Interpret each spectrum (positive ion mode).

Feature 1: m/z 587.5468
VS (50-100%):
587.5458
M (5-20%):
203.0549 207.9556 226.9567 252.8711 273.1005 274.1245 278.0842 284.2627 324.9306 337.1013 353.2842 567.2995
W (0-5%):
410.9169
Ion formula probably C36H72N2NaO2+. This ion alone may not settle the call. RT 10.4 min.

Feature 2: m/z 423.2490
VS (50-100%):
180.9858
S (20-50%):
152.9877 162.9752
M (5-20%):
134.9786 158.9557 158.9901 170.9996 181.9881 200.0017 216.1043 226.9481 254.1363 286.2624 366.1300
Ion formula probably C20H40O7P+. Much of the strong signal is not assigned to this ion. RT 12.2 min.

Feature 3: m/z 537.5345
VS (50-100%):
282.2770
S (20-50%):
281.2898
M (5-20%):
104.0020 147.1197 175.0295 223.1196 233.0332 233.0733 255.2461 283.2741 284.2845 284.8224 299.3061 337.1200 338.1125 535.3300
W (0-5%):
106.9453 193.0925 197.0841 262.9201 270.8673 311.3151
C34H69N2O2+; most likely C34H68N2O2 as [M+H]+. No structure assigned. RT 10.4 min.
Peak formulas, by exact mass: 282.2770: C18H36NO+; 283.2741: C17H35N2O+; 299.3061: C18H39N2O+
Structure candidates for C34H68N2O2 [M+H]+, most likely first: N-[2-(hexadecanoylamino)ethyl]hexadecanamide, CCCCCCCCCCCCCCCC(=O)NCCNC(=O)CCCCCCCCCCCCCCC, p=0.34; 2-hexyl-N-[2-(2-hexyldecanoylamino)ethyl]decanamide, CCCCCCCCC(CCCCCC)C(=O)NCCNC(=O)C(CCCCCC)CCCCCCCC, p=0.06; not listed, p=0.60

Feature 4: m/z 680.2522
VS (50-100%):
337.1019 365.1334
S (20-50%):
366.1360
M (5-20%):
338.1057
Formula candidates: C30H43NNaO15+ (100% of fragment height). RT 10.5 min.

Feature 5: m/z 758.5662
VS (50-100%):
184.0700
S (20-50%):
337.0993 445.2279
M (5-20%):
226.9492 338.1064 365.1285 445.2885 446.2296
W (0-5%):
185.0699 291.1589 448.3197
Ion formula C42H81NO8P+; adduct and structure open. RT 10.1 min.

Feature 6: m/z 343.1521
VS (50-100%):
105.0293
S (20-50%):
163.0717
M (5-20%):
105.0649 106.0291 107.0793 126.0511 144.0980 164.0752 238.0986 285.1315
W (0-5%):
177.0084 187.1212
Ion formula C20H23O5+; adduct and structure open. Much of the strong signal is not assigned to this ion. RT 10.6 min.

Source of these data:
MS platform: maXis
Study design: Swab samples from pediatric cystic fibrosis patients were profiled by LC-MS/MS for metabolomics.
Method: maXis LC-MS/MS
Run type: blank
Title: Pediatric CF samples
Tags: Cystic fibrosis, pediatric
